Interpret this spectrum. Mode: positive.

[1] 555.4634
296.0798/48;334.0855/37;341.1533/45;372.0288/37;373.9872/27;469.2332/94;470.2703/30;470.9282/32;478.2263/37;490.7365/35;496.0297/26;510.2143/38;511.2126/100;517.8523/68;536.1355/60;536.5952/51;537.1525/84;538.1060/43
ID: Best ion formula, uncertain: C33H63O6+. Much of the strong signal is not assigned to this ion. Retention time: 398 s.

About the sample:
Source: Fungi
Mass spectrometer: amaZon X
Preparation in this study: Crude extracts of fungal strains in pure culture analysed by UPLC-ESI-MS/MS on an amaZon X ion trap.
Method: UPLC-ESI-MS/MS, amaZon X
Material: crude extract of pure fungal culture
Setting: root endosphere isolate
Dataset: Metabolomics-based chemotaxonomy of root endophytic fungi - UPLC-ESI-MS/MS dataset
Keywords: Endophytes, Fungi
